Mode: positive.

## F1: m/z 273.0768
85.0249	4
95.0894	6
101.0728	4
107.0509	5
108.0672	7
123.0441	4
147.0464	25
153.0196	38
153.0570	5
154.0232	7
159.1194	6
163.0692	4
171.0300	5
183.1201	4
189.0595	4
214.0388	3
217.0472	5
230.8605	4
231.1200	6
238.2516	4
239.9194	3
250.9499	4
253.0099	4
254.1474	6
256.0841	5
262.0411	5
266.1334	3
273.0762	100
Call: Ion formula C15H13O5+; adduct and structure open. Eluted at 3.7 min.

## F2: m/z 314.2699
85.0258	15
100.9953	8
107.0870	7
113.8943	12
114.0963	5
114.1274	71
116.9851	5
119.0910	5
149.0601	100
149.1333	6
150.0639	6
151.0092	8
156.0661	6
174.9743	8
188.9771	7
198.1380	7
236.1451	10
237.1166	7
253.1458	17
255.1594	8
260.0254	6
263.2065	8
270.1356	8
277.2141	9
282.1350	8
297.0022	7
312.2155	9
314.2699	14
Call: Tentative composition C18H36NO3+. Eluted at 4.1 min.

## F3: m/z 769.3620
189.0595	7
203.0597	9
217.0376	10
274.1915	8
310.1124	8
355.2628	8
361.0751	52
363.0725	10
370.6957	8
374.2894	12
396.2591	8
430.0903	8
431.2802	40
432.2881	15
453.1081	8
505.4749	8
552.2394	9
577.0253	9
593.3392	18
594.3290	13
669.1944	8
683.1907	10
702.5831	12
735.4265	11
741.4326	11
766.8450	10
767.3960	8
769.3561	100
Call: Tentative composition C36H58NaO16+. Eluted at 3.9 min.

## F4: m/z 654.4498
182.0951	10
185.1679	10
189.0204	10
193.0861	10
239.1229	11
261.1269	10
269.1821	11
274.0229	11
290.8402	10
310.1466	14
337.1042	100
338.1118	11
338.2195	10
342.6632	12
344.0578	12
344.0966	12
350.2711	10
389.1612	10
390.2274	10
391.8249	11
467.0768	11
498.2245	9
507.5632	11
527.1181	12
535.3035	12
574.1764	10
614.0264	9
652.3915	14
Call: No confident formula. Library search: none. Eluted at 4.0 min.

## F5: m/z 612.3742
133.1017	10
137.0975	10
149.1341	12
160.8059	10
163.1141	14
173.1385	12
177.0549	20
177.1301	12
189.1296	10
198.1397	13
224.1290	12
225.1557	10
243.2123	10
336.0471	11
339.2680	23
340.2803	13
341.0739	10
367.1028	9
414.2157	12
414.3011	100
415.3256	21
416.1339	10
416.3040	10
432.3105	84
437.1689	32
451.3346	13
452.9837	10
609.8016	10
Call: Tentative composition C32H54NO10+. Eluted at 4.3 min.
Peaks:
- 133.1017 C10H13+
- 177.0549 C10H9O3+
- 224.1290 C12H18NO3+
- 243.2123 C18H27+
- 339.2680 C24H35O+
- 414.2157 C20H32NO8+
- 414.3011 C26H40NO3+
- 432.3105 C26H42NO4+

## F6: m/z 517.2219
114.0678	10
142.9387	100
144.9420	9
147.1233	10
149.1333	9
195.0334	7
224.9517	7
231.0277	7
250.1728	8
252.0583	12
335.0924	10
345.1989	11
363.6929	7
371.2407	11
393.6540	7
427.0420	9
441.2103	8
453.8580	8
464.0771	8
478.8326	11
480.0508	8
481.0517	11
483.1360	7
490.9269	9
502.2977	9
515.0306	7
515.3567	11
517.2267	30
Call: Fragments with one fitting formula: 149.1333 C11H17+, 147.1233 C5H15N4O+. No confident formula. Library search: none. Eluted at 4.4 min.

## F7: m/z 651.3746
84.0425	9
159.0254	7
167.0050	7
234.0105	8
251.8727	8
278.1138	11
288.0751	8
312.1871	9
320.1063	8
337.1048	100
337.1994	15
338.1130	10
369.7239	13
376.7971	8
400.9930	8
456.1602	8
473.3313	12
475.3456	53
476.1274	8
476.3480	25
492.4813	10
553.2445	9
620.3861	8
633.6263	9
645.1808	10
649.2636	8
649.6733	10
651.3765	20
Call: Tentative composition C33H56NaO11+. A better scan would help confirm this. Eluted at 4.3 min.
Peaks:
- 159.0254 C4H8NaO5+
- 475.3456 C29H47O5+
- 651.3765 C33H56NaO11+ (precursor)

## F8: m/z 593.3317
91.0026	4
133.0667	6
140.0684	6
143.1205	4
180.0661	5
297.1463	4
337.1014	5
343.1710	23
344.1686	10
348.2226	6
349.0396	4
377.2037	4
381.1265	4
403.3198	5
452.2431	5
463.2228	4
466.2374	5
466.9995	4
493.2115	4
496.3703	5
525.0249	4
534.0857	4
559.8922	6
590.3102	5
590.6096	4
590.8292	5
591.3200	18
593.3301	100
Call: Tentative composition C33H45N4O6+. A better scan would help confirm this. Eluted at 4.2 min.

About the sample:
Species: Homo sapiens
Acquired on: impact
Study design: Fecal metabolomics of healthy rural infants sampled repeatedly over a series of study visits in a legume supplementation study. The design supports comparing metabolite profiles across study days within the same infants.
Sample: time: day 24; method: C18 reverse phase, ESI positive, Maxis Impact HD; clinical group: healthy; extract: ethanol-water (9:1); material: feces
Study: Malawi Legume Study
Keywords: Stool, metabolomics
Accession: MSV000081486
